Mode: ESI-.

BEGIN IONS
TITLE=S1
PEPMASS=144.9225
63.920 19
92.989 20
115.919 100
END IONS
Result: Likely inorganic or metal-containing ion. A better scan would help confirm this. Confidence 0.78. Observed at 110 s. Energy setting: 30.

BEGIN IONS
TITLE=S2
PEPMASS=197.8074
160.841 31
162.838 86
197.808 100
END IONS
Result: Likely inorganic or metal-containing ion. A better scan would help confirm this. Confidence 0.78. Observed at 112 s. Energy setting: 30.

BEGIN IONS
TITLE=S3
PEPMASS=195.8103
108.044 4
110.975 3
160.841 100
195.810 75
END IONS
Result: Likely inorganic or metal-containing ion. Confidence 0.80. Observed at 113 s. Energy setting: 30.

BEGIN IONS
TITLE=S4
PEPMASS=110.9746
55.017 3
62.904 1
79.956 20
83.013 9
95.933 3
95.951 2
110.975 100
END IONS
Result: [M-H]- of CH4O4S, probably Methyl bisulfate, COS(=O)(=O)O. Class: Organic sulfuric acids and derivatives. Confidence 0.77. Observed at 116 s. Energy setting: 30.
Possible structures for CH4O4S [M-H]- (probability): Methyl bisulfate, COS(=O)(=O)O 0.77; other 0.23

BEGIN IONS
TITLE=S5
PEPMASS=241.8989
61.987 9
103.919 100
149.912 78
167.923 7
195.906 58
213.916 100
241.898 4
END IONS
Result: Likely inorganic or metal-containing ion. Confidence 0.80. Observed at 116 s. Energy setting: 30.

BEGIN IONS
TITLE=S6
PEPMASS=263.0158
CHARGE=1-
61.987 100
72.992 8 C2HO3- loss of C5H6N2O6
99.008 9 C4H3O3- loss of C3H4N2O6
101.060 9
112.987 6 C4HO4- loss of C3H6N2O5
117.018 10 C4H5O4- loss of C3H2N2O5
173.009 11 C6H5O6- loss of CH2N2O3
180.035 6
END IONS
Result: Tentative composition C7H7N2O9-. Confidence 0.70. Observed at 117 s. Energy setting: 30.

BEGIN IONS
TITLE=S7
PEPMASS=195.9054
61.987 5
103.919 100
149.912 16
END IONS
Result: Likely inorganic or metal-containing ion. Confidence 0.80. Observed at 118 s. Energy setting: 30.

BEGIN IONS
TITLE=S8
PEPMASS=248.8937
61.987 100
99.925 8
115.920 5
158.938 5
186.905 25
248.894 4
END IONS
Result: Likely inorganic or metal-containing ion. Confidence 0.80. Observed at 119 s. Energy setting: 30.

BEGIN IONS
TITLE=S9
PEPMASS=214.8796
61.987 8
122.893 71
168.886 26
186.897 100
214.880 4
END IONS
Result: Likely inorganic or metal-containing ion. Confidence 0.80. Observed at 119 s. Energy setting: 30.

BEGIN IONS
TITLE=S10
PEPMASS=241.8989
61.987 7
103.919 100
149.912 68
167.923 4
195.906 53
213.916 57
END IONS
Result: Likely inorganic or metal-containing ion. Confidence 0.80. Observed at 119 s. Energy setting: 30.

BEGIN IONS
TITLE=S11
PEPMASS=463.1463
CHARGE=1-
50.052 6
59.013 75 C2H3O2-
61.987 100
71.013 68 C3H3O2-
87.008 13 C3H3O3-
89.023 93 C3H5O3-
101.023 47 C4H5O3-
113.024 27 C5H5O3-
119.034 36 C4H7O4-
153.055 55 C8H9O3-
179.056 13
391.319 8
453.518 7
END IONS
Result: Composition C19H27O13-; not identified further. Confidence 0.99. Observed at 120 s. Energy setting: 30.

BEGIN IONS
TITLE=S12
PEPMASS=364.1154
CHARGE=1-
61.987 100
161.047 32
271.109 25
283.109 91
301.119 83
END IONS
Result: Tentative formulas, best first: C14H23NO8P-, score 0.61. Observed at 120 s. Energy setting: 30.

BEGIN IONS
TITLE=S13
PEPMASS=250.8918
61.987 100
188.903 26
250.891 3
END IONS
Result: Likely inorganic or metal-containing ion. Confidence 0.80. Observed at 121 s. Energy setting: 30.

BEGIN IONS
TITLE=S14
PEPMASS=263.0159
61.987 100
72.992 11 C2HO3- loss of C5H6N2O6
99.008 11 C4H3O3- loss of C3H4N2O6
112.987 7 C4HO4- loss of C3H6N2O5
117.018 8 C4H5O4- loss of C3H2N2O5
173.009 9 C6H5O6- loss of CH2N2O3
END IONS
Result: Tentative composition C7H7N2O9-. Confidence 0.70. Observed at 121 s. Energy setting: 30.

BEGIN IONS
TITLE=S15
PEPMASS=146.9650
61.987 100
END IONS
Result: Likely inorganic or metal-containing ion. Confidence 0.65. Observed at 122 s. Energy setting: 30.

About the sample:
Species: Arabidopsis thaliana
Acquired on: Thermo Q Exactive HF hybrid Orbitrap
Method: HILIC amide, negative mode
Material: plant tissue
Data set: Arabidopsis Nit1 knockout metabolomics
